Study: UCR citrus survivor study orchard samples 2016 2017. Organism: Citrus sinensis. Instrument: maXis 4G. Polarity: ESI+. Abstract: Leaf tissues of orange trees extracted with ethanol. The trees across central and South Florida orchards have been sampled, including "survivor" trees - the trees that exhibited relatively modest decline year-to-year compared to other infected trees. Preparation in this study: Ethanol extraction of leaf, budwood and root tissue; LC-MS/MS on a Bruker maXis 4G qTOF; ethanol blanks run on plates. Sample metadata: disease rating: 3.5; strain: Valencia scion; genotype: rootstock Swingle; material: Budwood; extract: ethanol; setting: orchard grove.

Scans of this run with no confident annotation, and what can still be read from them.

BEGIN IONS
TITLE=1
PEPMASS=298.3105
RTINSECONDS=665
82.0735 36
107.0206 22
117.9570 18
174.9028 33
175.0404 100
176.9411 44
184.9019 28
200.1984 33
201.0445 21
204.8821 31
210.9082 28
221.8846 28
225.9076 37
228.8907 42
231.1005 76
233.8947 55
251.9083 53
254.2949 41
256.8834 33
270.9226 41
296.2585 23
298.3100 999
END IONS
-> Tentative composition C19H40NO+.

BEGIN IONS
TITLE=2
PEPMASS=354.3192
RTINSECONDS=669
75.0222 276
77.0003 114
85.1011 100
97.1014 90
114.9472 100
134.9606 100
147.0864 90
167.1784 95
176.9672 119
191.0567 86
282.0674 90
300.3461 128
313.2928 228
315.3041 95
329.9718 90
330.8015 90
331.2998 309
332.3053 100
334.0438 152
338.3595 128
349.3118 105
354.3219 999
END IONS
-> By mass alone: 167.1784 C12H23+, 97.1014 C7H13+, 85.1011 C6H13+.

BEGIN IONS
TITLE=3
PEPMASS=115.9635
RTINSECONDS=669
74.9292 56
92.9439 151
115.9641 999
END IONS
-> Reads as inorganic or metal-containing ion. A better scan would help confirm this. (p = 0.77)

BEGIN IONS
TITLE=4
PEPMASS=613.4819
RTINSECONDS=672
81.0692 24 C6H9+
95.0854 21 C7H11+
121.0972 29
123.1146 24
131.0835 25
133.0993 22
135.1155 24 C10H15+
147.1159 27 C11H15+
161.1337 35 C12H17+
173.1308 20 C13H17+
199.1494 23 C15H19+
243.2163 25
259.2040 40 C18H27O+
261.2222 42 C18H29O+
263.2345 20 C18H31O+
333.2383 29
335.2552 188 C21H35O3+
336.2645 32
337.2725 41 C21H37O3+
595.4723 94 C39H63O4+ (loss of H2O)
596.4744 39
613.4823 999 C39H65O5+ (precursor)
END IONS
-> Tentative composition C39H65O5+.

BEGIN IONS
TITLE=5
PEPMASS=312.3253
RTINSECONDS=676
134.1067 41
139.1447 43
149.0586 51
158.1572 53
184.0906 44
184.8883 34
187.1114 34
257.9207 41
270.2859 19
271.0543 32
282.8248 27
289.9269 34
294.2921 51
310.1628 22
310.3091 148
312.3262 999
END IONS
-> Tentative composition C20H42NO+. A better scan would help confirm this.

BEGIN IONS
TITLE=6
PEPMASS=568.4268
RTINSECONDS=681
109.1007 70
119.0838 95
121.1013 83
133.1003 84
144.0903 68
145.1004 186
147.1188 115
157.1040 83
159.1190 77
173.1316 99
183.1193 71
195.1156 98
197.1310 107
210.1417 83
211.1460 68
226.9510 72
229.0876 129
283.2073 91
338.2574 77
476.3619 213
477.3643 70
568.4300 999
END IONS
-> By mass alone: 121.1013 C9H13+.

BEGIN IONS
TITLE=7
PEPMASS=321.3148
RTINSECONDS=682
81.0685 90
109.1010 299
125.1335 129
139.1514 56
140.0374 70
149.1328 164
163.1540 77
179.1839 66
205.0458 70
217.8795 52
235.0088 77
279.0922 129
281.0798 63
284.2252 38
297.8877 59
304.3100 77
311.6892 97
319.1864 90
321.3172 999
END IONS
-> Tentative composition C22H41O+. This ion alone may not settle the call.

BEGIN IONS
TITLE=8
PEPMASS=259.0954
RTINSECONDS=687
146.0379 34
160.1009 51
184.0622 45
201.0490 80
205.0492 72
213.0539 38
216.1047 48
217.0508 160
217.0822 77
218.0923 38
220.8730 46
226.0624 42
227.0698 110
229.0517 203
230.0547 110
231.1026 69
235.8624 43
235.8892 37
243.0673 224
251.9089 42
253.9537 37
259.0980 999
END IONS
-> Composition C15H15O4+; not identified further.

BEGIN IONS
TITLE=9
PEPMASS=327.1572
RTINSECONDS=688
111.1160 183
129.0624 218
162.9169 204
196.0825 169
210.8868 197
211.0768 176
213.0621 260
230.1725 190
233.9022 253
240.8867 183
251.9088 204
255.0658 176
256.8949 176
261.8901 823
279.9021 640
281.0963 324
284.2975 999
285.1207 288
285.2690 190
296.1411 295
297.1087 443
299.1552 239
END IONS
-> Tentative composition C20H23O4+. A better scan would help confirm this.

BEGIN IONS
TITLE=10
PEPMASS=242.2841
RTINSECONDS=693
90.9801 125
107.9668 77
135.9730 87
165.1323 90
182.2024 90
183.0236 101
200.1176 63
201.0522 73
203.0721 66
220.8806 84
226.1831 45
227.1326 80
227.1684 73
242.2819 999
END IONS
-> Tentative composition C16H36N+.

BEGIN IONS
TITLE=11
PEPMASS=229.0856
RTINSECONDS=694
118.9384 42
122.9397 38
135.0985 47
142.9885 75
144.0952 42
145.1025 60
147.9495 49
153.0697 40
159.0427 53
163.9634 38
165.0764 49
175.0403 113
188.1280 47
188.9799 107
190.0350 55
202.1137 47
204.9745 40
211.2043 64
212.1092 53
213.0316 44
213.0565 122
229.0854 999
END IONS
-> Tentative composition C14H13O3+.

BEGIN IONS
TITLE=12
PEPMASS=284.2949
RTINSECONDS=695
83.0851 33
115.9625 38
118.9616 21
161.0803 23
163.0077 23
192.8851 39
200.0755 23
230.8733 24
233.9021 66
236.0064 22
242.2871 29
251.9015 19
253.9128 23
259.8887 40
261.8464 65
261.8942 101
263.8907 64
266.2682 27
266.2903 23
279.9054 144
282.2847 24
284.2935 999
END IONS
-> Tentative composition C18H38NO+.

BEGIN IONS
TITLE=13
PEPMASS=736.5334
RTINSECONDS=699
185.0435 6 C8H9O5+
203.0470 7
262.2547 8 C18H32N+
320.2555 11
482.3047 14 C24H45NNaO7+
483.3386 6
510.2900 5
554.5151 5 C34H68NO4+
572.5316 7
573.6538 6
574.4991 5
734.0249 6
736.5339 999 C40H75NNaO9+ (precursor)
END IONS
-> Tentative composition C40H75NNaO9+. A better scan would help confirm this. (p = 0.71)

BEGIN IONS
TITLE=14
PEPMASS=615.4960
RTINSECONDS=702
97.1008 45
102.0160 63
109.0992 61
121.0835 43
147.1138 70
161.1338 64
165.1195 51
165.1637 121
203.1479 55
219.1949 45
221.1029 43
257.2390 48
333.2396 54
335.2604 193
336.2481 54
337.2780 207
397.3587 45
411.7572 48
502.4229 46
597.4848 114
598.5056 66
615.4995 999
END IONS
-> Composition C39H67O5+; not identified further. A better scan would help confirm this.

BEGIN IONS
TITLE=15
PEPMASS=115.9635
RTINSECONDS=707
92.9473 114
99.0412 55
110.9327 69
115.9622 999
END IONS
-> Reads as inorganic or metal-containing ion. A better scan would help confirm this. (p = 0.76)

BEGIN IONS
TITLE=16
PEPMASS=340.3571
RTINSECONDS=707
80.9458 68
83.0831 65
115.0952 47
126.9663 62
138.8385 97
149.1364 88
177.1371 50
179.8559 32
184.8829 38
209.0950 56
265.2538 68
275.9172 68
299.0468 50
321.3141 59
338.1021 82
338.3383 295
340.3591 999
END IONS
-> Tentative composition C22H46NO+. This spectrum alone may not be enough to confirm it.

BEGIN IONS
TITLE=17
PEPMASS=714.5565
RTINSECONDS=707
121.0994 118
155.0034 134
162.8992 106
180.8690 102
213.0437 97
262.2516 999 C18H32N+
263.2580 179
272.2673 158
284.8206 110
350.8426 102
368.3306 97 C26H42N+
378.1115 102
449.7290 138
476.9687 110
516.4726 215
533.4790 126 C31H65O6+
534.4846 102 C34H64NO3+
535.4949 426
556.2230 130
580.8766 122
696.5430 532 C40H74NO8+ (loss of H2O)
697.5589 313
END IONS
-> Tentatively the lipid HexCer 34:2;O3 (C40H75NO9, [M+H]+). A better scan would help confirm this. (p = 0.67)

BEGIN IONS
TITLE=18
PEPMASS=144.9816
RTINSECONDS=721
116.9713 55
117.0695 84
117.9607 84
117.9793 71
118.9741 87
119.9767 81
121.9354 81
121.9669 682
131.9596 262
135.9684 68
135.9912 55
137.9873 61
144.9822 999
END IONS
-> Tentative composition C2H7ClO3P+. A better scan would help confirm this.

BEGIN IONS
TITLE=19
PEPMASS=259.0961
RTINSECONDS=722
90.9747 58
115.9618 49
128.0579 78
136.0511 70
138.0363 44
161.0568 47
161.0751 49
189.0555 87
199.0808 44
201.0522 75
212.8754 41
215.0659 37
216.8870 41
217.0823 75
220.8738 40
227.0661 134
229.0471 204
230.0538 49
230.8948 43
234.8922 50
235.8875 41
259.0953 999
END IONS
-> Composition C15H15O4+; not identified further.

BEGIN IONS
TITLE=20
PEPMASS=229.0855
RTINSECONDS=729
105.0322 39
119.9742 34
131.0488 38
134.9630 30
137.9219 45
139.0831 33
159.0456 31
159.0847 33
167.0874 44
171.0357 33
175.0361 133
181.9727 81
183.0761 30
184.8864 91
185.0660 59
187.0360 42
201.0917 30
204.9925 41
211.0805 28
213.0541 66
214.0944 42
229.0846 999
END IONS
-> Composition C14H13O3+; not identified further.

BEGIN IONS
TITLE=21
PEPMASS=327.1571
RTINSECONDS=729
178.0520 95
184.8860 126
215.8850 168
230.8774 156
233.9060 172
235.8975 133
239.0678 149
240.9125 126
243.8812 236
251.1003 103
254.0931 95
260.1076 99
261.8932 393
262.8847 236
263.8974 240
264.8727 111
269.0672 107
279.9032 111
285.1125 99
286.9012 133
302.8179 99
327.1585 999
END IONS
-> Tentative composition C20H23O4+. A better scan would help confirm this. Some main peaks are unassigned, so the spectrum may be mixed.

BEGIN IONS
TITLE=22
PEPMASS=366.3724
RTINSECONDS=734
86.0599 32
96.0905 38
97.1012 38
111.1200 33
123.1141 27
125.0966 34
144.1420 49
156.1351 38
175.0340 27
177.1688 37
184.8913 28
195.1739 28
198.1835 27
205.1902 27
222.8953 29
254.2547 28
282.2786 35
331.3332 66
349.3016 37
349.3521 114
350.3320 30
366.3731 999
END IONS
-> Tentative composition C24H48NO+.
